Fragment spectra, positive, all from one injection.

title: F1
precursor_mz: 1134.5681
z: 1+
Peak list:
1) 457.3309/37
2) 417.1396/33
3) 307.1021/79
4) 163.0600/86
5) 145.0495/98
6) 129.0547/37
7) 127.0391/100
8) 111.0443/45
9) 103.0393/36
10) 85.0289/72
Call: Fragment formulas: 307.1021 C12H19O9+, 163.0600 C6H11O5+, 129.0547 C6H9O3+, 127.0391 C6H7O3+, 111.0443 C6H7O2+, 85.0289 C4H5O2+. [M+NH4]+ of C54H84O24; a weak lead is CC1(C)CCC2(C(=O)OC3OC(COC4OC(COC(=O)CC(C)(O)CC(=O)O)C(O)C(O)C4O)C(O)C(O)C3O)CCC3(C)C(=CCC4C5(C)CCC(OC6OC(CO)C(O)C(O)C6O)C(C)(C(=O)O)C5CCC43C)C2C1 or something close to it. RT 6.0 min.

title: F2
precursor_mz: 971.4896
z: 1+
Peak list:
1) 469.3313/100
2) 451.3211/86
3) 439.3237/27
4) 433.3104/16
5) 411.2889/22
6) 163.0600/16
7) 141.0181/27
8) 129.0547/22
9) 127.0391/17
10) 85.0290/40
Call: [M+H]+ of C48H74O20; a weak lead is CC1OC(OC2C(OC3C(OC4CCC5(C)C(CCC6(C)C5CC=C5C7CC(C)(C(=O)O)CC(=O)C7(C)CCC56C)C4(C)CO)OC(C(=O)O)C(O)C3O)OC(CO)C(O)C2O)C(O)C(O)C1O or something close to it. RT 6.0 min.

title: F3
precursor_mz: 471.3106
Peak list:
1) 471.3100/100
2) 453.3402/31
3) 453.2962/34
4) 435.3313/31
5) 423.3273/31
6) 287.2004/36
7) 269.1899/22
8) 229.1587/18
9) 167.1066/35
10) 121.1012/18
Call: Tentative composition C29H43O5+. RT 6.1 min.

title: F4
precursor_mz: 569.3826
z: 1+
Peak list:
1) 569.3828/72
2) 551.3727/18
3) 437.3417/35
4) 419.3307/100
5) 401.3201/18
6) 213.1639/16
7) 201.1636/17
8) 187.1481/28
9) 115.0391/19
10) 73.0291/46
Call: [M+H-2H2O]+ of C35H56O8; a weak lead is CC1(C)CCC23COC4(C=CC5C6(C)CCC(OC7OCC(O)C(O)C7O)C(C)(CO)C6CCC5(C)C4(C)CC2O)C3C1 or something close to it. Likely class: Prenol lipids. RT 6.1 min.
Chance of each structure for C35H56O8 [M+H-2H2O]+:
  CC1(C)CCC23COC4(C=CC5C6(C)CCC(OC7OCC(O)C(O)C7O)C(C)(CO)C6CCC5(C)C4(C)CC2O)C3C1, p=0.10
  not listed, p=0.90

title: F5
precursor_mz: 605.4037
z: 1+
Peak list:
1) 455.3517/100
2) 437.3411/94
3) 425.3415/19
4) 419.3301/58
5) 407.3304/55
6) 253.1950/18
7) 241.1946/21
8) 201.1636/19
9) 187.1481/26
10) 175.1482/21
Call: Assigned ions: 455.3517 C30H47O3+, 437.3411 C30H45O2+, 407.3304 C29H43O+, 241.1946 C18H25+, 187.1481 C14H19+, 175.1482 C13H19+. [M+H]+ of C35H56O8; a weak lead is CC1(C)CCC23COC4(C=CC5C6(C)CCC(OC7OCC(O)C(O)C7O)C(C)(CO)C6CCC5(C)C4(C)CC2O)C3C1 or something close to it. RT 6.1 min.
Chance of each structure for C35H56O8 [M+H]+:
  CC1(C)CCC23COC4(C=CC5C6(C)CCC(OC7OCC(O)C(O)C7O)C(C)(CO)C6CCC5(C)C4(C)CC2O)C3C1, p=0.15
  not listed, p=0.85

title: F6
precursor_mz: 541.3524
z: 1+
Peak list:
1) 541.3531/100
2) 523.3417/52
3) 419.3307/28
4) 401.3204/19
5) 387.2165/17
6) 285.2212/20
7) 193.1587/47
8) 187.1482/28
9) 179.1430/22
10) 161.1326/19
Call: Assigned ions: 523.3417 C33H47O5+, 419.3307 C30H43O+, 285.2212 C20H29O+, 193.1587 C13H21O+, 187.1482 C14H19+, 179.1430 C12H19O+. Tentative composition C33H49O6+. RT 6.1 min.

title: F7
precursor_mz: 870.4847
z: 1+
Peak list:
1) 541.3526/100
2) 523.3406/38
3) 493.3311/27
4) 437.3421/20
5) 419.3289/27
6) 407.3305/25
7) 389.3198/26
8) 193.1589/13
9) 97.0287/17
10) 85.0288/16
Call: C44H72NO16+; most likely C44H68O16 as [M+NH4]+. No structure assigned. Likely class: Prenol lipids. RT 6.2 min.

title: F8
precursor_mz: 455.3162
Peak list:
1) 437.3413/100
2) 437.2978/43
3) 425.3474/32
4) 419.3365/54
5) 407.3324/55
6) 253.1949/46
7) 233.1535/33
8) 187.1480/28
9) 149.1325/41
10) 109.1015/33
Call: Assigned ions: 253.1949 C19H25+, 149.1325 C11H17+. Tentative composition C29H43O4+. RT 6.2 min.

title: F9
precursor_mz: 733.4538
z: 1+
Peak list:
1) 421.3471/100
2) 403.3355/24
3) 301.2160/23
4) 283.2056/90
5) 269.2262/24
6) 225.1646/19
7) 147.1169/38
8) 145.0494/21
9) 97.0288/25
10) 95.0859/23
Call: Fragment formulas: 421.3471 C30H45O+, 283.2056 C20H27O+. Tentative composition C41H65O11+. RT 6.2 min.

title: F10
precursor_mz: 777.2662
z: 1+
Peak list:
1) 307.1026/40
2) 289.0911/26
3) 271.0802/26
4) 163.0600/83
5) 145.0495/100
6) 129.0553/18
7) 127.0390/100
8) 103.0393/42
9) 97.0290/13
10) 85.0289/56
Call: Tentative composition C30H49O23+. RT 6.2 min.

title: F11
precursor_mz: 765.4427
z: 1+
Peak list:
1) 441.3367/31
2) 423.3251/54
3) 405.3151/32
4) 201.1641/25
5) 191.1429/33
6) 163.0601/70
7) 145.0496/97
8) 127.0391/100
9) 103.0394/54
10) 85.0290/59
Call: Fragment formulas: 163.0601 C6H11O5+, 127.0391 C6H7O3+, 103.0394 C4H7O3+, 85.0290 C4H5O2+. C41H65O13+; most likely C41H64O13 as [M+H]+. No structure assigned. RT 6.2 min.

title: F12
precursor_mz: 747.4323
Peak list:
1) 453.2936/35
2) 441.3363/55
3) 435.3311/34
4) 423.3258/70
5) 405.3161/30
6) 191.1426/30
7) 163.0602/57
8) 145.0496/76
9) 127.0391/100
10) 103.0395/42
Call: Tentative composition C41H63O12+. RT 6.3 min.

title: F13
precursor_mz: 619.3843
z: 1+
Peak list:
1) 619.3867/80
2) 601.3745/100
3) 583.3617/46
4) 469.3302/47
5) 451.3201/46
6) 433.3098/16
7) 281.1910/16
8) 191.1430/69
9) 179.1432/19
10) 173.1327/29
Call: Assigned ions: 601.3745 C35H53O8+, 191.1430 C13H19O+. C35H55O9+; most likely C35H54O9 as [M+H]+. No structure assigned. RT 6.3 min.
Chance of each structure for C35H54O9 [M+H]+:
  CC1(C)CC(O)C23COC4(C=CC5C6(C)CCC(OC7OCC(O)C(O)C7O)C(C)(CO)C6CCC5(C)C4(C)CC2=O)C3C1, p=0.14
  CC1(C=O)CCC2(CO)C(=C3C=CC4C5(C)CCC(OC6OCC(O)C(O)C6O)C(C)(CO)C5CCC4(C)C3(C)CC2O)C1 (in silico), p=0.10
  CC1CC2OC3(OC2C(C)(C)O)C1C1(C)CCC24CC25CCC(OC2OCC(O)C(O)C2O)C(C)(C)C5CC=C4C1(C)C3O, p=0.08
  not listed, p=0.68

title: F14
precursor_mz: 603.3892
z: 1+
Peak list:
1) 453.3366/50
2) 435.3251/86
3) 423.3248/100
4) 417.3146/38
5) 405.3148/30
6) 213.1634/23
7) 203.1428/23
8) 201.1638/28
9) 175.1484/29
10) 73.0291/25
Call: Fragments: 453.3366 C30H45O3+, 435.3251 C30H43O2+, 423.3248 C29H43O2+, 405.3148 C29H41O+, 201.1638 C15H21+, 175.1484 C13H19+. C35H55O8+; most likely C35H54O8 as [M+H]+. No structure assigned. RT 6.3 min.

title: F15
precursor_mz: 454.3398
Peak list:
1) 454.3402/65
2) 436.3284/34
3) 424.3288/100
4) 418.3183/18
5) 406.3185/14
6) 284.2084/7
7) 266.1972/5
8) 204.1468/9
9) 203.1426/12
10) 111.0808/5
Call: Composition C30H45O3+; not identified further. What was isolated is the M+1 isotope of that ion. RT 6.3 min.

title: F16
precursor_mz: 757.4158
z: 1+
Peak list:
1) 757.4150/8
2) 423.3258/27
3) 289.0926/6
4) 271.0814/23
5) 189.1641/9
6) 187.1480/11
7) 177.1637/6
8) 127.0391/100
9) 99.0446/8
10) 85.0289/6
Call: Tentative composition C42H61O12+. RT 6.3 min.

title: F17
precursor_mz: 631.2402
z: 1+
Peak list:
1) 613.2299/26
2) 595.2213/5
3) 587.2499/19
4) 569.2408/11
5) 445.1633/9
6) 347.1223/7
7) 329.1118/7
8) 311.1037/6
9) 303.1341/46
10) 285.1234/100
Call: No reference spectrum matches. Ranked ion formulas (unconfirmed): C30H36FN4O10+ 0.78; C33H35N4O9+ 0.17. The first would be C30H35FN4O10 as [M+H]+. Precursor loses H2O to 613.2299, CO2 to 587.2499. RT 6.3 min.

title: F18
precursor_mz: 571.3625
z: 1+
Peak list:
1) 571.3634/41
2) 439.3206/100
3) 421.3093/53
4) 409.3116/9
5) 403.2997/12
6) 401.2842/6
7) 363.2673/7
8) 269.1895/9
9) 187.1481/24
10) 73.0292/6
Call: C34H51O7+; most likely C34H50O7 as [M+H]+. No structure assigned. RT 6.5 min.

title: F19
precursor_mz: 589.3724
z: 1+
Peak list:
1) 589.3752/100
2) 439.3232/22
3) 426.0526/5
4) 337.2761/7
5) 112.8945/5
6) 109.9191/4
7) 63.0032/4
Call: Tentative composition C34H53O8+. RT 6.5 min.

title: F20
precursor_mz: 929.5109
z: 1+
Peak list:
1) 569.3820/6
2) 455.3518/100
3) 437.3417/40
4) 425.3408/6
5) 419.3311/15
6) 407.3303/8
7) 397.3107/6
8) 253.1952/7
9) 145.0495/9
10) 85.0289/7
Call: Assigned ions: 455.3518 C30H47O3+, 437.3417 C30H45O2+. C47H77O18+; most likely C47H76O18 as [M+H]+. No structure assigned. Likely class: Prenol lipids. RT 6.5 min.

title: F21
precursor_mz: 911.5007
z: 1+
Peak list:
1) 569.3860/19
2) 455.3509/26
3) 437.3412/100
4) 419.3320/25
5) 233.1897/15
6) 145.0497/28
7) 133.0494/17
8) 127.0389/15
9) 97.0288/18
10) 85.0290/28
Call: Tentative composition C47H75O17+. RT 6.5 min.

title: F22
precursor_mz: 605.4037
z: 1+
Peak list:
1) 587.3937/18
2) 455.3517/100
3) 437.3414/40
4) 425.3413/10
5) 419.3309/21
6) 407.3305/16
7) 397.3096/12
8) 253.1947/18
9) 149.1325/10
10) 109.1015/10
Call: [M+H]+ of C35H56O8; a weak lead is CC1(C)CCC23COC4(C=CC5C6(C)CCC(OC7OCC(O)C(O)C7O)C(C)(CO)C6CCC5(C)C4(C)CC2O)C3C1 or something close to it. Likely class: Prenol lipids. RT 6.8 min.
Chance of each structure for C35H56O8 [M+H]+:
  CC1(C)CCC23COC4(C=CC5C6(C)CCC(OC7OCC(O)C(O)C7O)C(C)(CO)C6CCC5(C)C4(C)CC2O)C3C1, p=0.20
  not listed, p=0.80

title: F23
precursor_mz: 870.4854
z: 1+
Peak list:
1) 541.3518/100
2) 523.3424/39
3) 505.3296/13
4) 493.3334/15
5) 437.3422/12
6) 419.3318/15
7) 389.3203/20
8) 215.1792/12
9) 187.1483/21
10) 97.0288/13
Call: C44H72NO16+; most likely C44H68O16 as [M+NH4]+. No structure assigned. Likely class: Prenol lipids. RT 6.9 min.

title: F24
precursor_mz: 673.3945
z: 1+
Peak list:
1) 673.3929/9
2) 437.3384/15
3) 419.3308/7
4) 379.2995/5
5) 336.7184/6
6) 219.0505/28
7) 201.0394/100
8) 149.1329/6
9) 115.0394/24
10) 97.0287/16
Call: Fragments: 219.0505 C8H11O7+, 201.0394 C8H9O6+, 115.0394 C5H7O3+, 97.0287 C5H5O2+. Tentative composition C38H57O10+. RT 7.0 min.

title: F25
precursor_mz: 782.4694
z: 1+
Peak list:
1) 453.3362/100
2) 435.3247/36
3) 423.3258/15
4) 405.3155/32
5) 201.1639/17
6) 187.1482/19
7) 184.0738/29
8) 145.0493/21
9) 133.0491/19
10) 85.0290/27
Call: Peaks explained: 453.3362 C30H45O3+, 435.3247 C30H43O2+, 405.3155 C29H41O+, 187.1482 C14H19+, 133.0491 C5H9O4+, 85.0290 C4H5O2+. C41H68NO13+; most likely C41H64O13 as [M+NH4]+. No structure assigned. RT 7.1 min.

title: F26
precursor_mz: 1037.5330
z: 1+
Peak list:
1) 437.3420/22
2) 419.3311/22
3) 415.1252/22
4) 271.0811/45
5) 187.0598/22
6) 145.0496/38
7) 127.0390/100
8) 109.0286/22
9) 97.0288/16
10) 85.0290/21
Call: Tentative composition C53H81O20+. RT 7.2 min.

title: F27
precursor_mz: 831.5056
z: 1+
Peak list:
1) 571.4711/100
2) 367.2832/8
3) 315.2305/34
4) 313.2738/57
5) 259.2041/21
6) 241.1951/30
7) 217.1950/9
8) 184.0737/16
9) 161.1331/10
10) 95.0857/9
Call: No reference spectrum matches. No formula scored well. Low-mass fragments fit 161.1331 C12H17+, 95.0857 C7H11+. RT 7.3 min.

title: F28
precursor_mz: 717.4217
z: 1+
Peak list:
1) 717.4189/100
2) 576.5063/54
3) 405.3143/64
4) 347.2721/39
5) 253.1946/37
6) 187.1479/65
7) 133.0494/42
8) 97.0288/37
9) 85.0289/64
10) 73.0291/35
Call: Tentative composition C40H61O11+. RT 7.3 min.

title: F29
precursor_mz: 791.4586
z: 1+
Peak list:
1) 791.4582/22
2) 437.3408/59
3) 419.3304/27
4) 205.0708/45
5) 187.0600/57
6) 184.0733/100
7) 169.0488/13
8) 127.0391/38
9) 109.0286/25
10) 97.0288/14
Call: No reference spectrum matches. No formula scored well. Low-mass fragments fit 97.0288 C5H5O2+. RT 7.4 min.

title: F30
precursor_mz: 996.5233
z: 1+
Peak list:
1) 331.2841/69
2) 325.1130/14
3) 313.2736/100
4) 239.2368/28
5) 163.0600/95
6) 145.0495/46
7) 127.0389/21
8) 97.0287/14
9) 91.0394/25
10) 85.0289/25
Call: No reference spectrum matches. No formula scored well. Low-mass fragments fit 97.0287 C5H5O2+, 91.0394 C3H7O3+, 85.0289 C4H5O2+. RT 7.4 min.

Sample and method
Organism or sample type: Anthyllis vulneraria
Instrument: Orbitrap Fusion
Setting: botanical garden, adult live plants
Dataset: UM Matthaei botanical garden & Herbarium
